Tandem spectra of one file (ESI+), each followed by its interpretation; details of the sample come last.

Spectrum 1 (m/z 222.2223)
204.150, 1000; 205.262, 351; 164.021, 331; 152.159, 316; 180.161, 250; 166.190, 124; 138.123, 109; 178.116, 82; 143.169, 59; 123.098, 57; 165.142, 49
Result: Best ion formula, uncertain: C15H28N+. This scan alone may not settle the call. Much of the strong signal is not assigned to this ion. Elutes at 29.2 min.

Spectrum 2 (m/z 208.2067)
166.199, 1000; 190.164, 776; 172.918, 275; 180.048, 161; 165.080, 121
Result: Best ion formula, uncertain: C14H26N+. Much of the strong signal is not assigned to this ion. Elutes at 29.2 min.

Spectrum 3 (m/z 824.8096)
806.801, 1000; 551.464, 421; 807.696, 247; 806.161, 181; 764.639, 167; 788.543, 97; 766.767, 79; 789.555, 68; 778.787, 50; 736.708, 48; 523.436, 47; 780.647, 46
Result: Likely the lipid Cer 52:0;O4 (C52H105NO5, [M+H]+). Elutes at 29.2 min.

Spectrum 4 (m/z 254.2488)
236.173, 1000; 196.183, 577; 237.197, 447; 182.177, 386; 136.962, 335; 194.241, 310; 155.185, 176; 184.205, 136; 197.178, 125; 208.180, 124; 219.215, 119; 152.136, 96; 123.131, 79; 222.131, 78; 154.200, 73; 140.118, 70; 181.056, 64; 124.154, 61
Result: Best ion formula, uncertain: C16H32NO+. Much of the strong signal is not assigned to this ion. Elutes at 29.2 min.

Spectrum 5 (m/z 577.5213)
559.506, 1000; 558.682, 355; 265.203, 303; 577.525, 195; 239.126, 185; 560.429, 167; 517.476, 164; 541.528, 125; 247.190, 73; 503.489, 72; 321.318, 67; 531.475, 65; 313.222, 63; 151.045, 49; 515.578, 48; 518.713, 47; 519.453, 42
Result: Best ion formula, uncertain: C37H69O4+. Elutes at 29.4 min.

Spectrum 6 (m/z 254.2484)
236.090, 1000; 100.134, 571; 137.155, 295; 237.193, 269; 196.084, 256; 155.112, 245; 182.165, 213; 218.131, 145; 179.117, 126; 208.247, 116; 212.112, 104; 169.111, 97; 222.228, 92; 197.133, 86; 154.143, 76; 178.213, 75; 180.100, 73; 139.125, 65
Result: Best ion formula, uncertain: C16H32NO+. Much of the strong signal is not assigned to this ion. Elutes at 29.6 min.

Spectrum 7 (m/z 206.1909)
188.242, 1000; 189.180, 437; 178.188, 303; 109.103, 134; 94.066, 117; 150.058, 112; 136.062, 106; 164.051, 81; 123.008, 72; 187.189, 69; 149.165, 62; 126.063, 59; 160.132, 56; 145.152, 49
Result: Best ion formula, uncertain: C14H24N+. This scan alone may not settle the call. Much of the strong signal is not assigned to this ion. Elutes at 29.6 min.

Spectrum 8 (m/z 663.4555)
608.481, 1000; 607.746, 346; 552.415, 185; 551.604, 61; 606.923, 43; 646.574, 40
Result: Composition C42H64O4P+; not identified further. This scan alone may not settle the call. Elutes at 29.6 min.

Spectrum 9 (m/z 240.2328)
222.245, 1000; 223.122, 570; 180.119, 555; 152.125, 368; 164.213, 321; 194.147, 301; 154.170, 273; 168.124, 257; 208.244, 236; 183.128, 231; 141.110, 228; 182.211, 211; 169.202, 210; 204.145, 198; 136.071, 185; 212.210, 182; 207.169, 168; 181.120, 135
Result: Best ion formula, uncertain: C15H30NO+. Much of the strong signal is not assigned to this ion. Elutes at 29.6 min.

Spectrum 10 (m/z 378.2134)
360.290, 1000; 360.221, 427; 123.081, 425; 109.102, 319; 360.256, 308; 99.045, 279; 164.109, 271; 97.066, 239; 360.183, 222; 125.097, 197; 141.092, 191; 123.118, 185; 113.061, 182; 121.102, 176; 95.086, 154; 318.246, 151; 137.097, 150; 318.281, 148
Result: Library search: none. No formula scored well. By mass alone: 164.109 C10H14NO+, 141.092 C8H13O2+, 137.097 C9H13O+, 125.097 C8H13O+, 123.118 C9H15+, 121.102 C9H13+, 113.061 C6H9O2+, 109.102 C8H13+, 99.045 C5H7O2+, 97.066 C6H9O+, 95.086 C7H11+. Elutes at 30.0 min.

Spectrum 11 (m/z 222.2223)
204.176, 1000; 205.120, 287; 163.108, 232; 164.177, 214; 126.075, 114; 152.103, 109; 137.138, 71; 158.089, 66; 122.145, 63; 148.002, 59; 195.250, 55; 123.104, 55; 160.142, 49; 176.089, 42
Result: Best ion formula, uncertain: C15H28N+. Much of the strong signal is not assigned to this ion. Elutes at 30.2 min.

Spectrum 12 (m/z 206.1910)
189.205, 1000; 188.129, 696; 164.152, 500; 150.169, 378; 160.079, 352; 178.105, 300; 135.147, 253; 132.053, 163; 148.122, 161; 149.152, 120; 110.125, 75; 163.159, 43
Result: Best ion formula, uncertain: C14H24N+. This scan alone may not settle the call. Much of the strong signal is not assigned to this ion. Elutes at 30.2 min.

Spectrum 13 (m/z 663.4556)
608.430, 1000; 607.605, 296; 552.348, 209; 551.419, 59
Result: Composition C42H64O4P+; not identified further. This scan alone may not settle the call. Elutes at 30.2 min.

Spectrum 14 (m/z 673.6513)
655.641, 1000 (C45H83O2+ (H2O lost)); 391.436, 256; 654.802, 208; 656.572, 191; 613.674, 129; 637.742, 90; 615.578, 59; 585.673, 57; 611.672, 54; 627.536, 53
Result: Best ion formula, uncertain: C45H85O3+. Elutes at 30.3 min.

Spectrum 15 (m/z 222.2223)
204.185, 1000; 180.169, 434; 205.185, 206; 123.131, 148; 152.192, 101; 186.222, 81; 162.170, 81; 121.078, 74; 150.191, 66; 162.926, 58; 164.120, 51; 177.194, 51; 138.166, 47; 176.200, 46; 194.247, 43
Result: Best ion formula, uncertain: C15H28N+. Elutes at 30.9 min.

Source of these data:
Species: Homo sapiens
Acquired on: LTQ Orbitrap Velos
Treatment: mock infection
Time: 24 h
Material: cells
Strain: HEK293T-ACE2
Dataset: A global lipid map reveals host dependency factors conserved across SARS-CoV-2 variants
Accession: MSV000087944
